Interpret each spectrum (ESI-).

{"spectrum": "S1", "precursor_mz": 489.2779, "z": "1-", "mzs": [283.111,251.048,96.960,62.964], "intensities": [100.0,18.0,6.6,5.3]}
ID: Ion C28H42O5P-, likely [M-H]- of C28H43O5P; structure open. Likely class: Organic phosphoric acids and derivatives. Estimated probability 0.85. Eluted at 41 s. Collision energy 77.
Fragment ions: 283.111 C14H20O4P- | 251.048 C12H12O4P-

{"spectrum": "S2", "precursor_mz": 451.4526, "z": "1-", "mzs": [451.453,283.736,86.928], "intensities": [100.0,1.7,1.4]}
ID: Composition C30H59O2-; not identified further. A better scan would help confirm this. Eluted at 41 s. Collision energy 77.

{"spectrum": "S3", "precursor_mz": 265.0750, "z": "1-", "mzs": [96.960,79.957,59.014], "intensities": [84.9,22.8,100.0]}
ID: Best ion formula, uncertain: C10H17O6S-. A better scan would help confirm this. Estimated probability 0.83. Eluted at 42 s. Collision energy 77.
Fragment ions: 96.960 HO4S- | 59.014 C2H3O2-

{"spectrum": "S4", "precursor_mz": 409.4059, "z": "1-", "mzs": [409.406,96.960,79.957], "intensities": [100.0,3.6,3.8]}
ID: Best ion formula, uncertain: C27H53O2-. Eluted at 42 s. Collision energy 77.

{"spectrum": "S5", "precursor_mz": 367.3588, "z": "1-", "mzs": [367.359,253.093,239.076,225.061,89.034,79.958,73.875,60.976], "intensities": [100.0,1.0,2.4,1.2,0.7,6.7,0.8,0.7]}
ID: Best ion formula, uncertain: C24H47O2-. Eluted at 42 s. Collision energy 77.

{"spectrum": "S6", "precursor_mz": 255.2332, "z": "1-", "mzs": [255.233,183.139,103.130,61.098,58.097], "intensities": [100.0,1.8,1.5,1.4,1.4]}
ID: Best ion formula, uncertain: C16H31O2-. A better scan would help confirm this. Eluted at 42 s. Collision energy 77.

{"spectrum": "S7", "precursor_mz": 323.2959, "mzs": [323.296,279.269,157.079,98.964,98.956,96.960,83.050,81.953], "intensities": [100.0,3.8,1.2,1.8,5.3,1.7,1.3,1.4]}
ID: Ion C21H39O2-, likely [M-H]- of C21H40O2; structure open. Eluted at 42 s. Collision energy 77.

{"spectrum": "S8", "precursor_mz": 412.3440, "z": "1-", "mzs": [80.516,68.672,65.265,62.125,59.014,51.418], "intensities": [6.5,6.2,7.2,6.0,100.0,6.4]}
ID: Best ion formula, uncertain: C24H46NO4-. A better scan would help confirm this. Estimated probability 0.82. Eluted at 43 s. Collision energy 77.
Fragment ions: 59.014 C2H3O2-

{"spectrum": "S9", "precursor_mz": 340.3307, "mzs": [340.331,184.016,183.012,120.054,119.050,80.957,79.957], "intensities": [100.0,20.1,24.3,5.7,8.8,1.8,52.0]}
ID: Best ion formula, uncertain: C22H43O2-. The selected precursor is its M+1 isotope peak. The spectrum may be mixed. Eluted at 43 s. Collision energy 77.

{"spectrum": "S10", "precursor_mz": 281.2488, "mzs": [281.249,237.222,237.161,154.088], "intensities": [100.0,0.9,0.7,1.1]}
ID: Best ion formula, uncertain: C18H33O2-. May be an in-source fragment. Eluted at 43 s. Collision energy 77.

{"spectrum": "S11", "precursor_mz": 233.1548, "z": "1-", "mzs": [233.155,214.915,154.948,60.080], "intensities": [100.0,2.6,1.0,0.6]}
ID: Best ion formula, uncertain: C15H21O2-. Eluted at 43 s. Collision energy 77.

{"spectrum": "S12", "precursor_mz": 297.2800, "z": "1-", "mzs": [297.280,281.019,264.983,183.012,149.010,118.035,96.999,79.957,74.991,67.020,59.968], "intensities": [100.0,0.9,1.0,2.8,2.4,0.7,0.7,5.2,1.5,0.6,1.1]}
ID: Composition C19H37O2-; not identified further. Eluted at 44 s. Collision energy 77.

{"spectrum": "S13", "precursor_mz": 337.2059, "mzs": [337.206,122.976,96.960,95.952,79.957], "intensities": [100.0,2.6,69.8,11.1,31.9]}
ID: [M-H]- of C16H34O5S; probably 2-tetradecoxyethyl hydrogen sulfate, CCCCCCCCCCCCCCOCCOS(=O)(=O)O or a near isomer. Likely class: Organic sulfuric acids and derivatives. Estimated probability 0.79. Eluted at 44 s. Collision energy 77.
Fragment ions: 337.206 precursor | 96.960 HO4S-
Structure candidates for C16H34O5S [M-H]-, most likely first: 0.79 2-tetradecoxyethyl hydrogen sulfate, CCCCCCCCCCCCCCOCCOS(=O)(=O)O | 0.21 something else

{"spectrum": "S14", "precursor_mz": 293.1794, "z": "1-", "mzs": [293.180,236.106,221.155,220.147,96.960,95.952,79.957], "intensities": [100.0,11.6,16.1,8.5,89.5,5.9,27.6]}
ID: Tentatively Myristyl sulfate, CCCCCCCCCCCCCCOS(=O)(=O)O or a related isomer (C14H30O4S, [M-H]-). Likely class: Organic sulfuric acids and derivatives. Estimated probability 0.51. Eluted at 44 s. Collision energy 77.
Fragment ions: 293.180 precursor | 221.155 C14H21O2- (H8O2S lost) | 96.960 HO4S-
Structure candidates for C14H30O4S [M-H]-, most likely first: 0.51 Myristyl sulfate, CCCCCCCCCCCCCCOS(=O)(=O)O | 0.11 sodium-tetradecyl-sulfate, CCCCC(CC)CCC(CC(C)C)OS(=O)(=O)O | 0.38 something else

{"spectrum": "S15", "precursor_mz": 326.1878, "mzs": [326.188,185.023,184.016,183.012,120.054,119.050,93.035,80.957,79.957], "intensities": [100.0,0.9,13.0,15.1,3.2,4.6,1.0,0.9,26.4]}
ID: Ion C18H29O3S-, likely [M-H]- of C18H30O3S; structure open. Likely class: Benzene and substituted derivatives. The selected precursor is its M+1 isotope peak. Estimated probability 0.92. Eluted at 44 s. Collision energy 77.

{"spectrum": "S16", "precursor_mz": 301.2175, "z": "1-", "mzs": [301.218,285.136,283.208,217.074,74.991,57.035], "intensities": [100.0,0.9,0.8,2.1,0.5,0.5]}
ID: Ion C20H29O2-, likely [M-H]- of C20H30O2; structure open. Eluted at 44 s. Collision energy 77.

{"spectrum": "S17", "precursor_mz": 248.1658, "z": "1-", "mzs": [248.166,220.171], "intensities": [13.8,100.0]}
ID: Best ion formula, uncertain: C15H22NO2-. Estimated probability 0.82. Eluted at 44 s. Collision energy 77.
Fragment ions: 248.166 precursor | 220.171 C14H22NO- (CO lost)

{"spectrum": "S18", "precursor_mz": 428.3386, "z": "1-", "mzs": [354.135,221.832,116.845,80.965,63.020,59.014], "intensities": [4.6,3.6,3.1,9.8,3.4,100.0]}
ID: Tentative formulas, best first: C24H46NO5- (48% of fragment height). If right, neutral C24H47NO5, [M-H]-. Eluted at 44 s. Collision energy 77.

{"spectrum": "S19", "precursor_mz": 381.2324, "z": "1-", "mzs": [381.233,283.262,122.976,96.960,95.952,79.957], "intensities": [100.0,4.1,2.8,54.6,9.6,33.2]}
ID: Tentatively 2-(2-tetradecoxyethoxy)ethyl hydrogen sulfate, CCCCCCCCCCCCCCOCCOCCOS(=O)(=O)O or a related isomer (C18H38O6S, [M-H]-). Likely class: Organic sulfuric acids and derivatives. Estimated probability 0.57. Eluted at 44 s. Collision energy 77.
Fragment ions: 381.233 precursor | 122.976 C2H3O4S- | 96.960 HO4S-
Structure candidates for C18H38O6S [M-H]-, most likely first: 0.57 2-(2-tetradecoxyethoxy)ethyl hydrogen sulfate, CCCCCCCCCCCCCCOCCOCCOS(=O)(=O)O | 0.43 something else

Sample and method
Species: Escherichia coli
Instrument: Thermo Orbitrap Exploris 240
Sample metadata: material: bacterial cell pellet; time: 0 h; strain: clinical isolate; treatment: untreated growth control
Study: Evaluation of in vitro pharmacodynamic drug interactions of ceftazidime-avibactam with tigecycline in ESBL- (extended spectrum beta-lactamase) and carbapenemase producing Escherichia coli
